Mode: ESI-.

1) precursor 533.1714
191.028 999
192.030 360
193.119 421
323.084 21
Best ion formula, uncertain: C19H33O17-. This scan alone may not settle the call. Some main peaks are unassigned, so the spectrum may be mixed. Observed at 13.5 min. Energy setting: 35.

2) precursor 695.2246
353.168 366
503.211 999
Best ion formula, uncertain: C25H43O22-. This scan alone may not settle the call. Observed at 13.4 min. Energy setting: 35.

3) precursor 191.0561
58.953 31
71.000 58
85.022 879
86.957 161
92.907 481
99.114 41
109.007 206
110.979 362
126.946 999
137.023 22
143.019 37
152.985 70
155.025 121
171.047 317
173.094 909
Best ion formula, uncertain: C7H11O6-. Some main peaks are unassigned, so the spectrum may be mixed. Observed at 13.4 min. Energy setting: 35.

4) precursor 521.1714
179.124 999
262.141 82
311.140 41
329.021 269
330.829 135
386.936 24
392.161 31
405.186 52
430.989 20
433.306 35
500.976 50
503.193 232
Tentative formulas, best first: C29H27F2N2O3S- (61% of fragment height). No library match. Observed at 13.7 min. Energy setting: 35.

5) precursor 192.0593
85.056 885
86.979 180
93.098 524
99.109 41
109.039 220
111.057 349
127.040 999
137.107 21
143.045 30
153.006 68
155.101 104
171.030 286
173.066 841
The ion is C7H11O6-. What was isolated is the M+1 isotope of that ion. The spectrum may be mixed. Observed at 13.6 min. Energy setting: 35.

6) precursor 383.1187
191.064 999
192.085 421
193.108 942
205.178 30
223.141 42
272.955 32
Best ion formula, uncertain: C14H23O12-. This scan alone may not settle the call. Some main peaks are unassigned, so the spectrum may be mixed. Observed at 13.7 min. Energy setting: 35.

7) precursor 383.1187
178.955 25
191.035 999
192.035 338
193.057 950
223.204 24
Best ion formula, uncertain: C14H23O12-. This scan alone may not settle the call. Observed at 13.7 min. Energy setting: 35.

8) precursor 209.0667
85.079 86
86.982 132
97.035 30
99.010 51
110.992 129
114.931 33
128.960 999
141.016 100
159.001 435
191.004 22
The ion is C7H13O7-. This scan alone may not settle the call. Some main peaks are unassigned, so the spectrum may be mixed. The spectrum may be mixed. Observed at 13.9 min. Energy setting: 35.

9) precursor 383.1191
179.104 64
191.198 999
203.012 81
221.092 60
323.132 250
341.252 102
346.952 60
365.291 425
Best ion formula, uncertain: C14H23O12-. This scan alone may not settle the call. Some main peaks are unassigned, so the spectrum may be mixed. Observed at 13.9 min. Energy setting: 35.

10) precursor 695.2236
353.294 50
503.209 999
Best ion formula, uncertain: C25H43O22-. This scan alone may not settle the call. Observed at 13.5 min. Energy setting: 35.

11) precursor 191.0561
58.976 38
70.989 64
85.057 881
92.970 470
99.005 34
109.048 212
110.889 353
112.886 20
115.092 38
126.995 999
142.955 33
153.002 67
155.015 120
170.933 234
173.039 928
Best ion formula, uncertain: C7H11O6-. This scan alone may not settle the call. Some main peaks are unassigned, so the spectrum may be mixed. Observed at 13.5 min. Energy setting: 35.

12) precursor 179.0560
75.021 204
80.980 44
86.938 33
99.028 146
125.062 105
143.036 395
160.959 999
Best ion formula, uncertain: C6H11O6-. Some main peaks are unassigned, so the spectrum may be mixed. Observed at 13.7 min. Energy setting: 35.

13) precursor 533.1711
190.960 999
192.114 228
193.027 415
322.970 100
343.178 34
Best ion formula, uncertain: C19H33O17-. This scan alone may not settle the call. Some main peaks are unassigned, so the spectrum may be mixed. Observed at 13.6 min. Energy setting: 35.

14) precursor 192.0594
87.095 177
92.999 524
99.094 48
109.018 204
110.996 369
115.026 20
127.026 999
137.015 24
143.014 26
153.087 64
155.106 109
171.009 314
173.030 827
The ion is C7H11O6-. What was isolated is the M+1 isotope of that ion. The spectrum may be mixed. Observed at 13.6 min. Energy setting: 35.

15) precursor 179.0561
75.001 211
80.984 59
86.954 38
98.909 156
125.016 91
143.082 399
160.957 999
Best ion formula, uncertain: C6H11O6-. Some main peaks are unassigned, so the spectrum may be mixed. Observed at 13.7 min. Energy setting: 35.

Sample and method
Listed for the study as a whole: Petroselinum crispum, blank sample
MS platform: LTQ-FT (Thermo Fisher Scientific)
Sample metadata: cultivar: Paramount; organism: Petroselinum crispum; treatment: greenhouse grown, 34S labeled; tissue: shoot
Study: LC-MS analysis of parsley
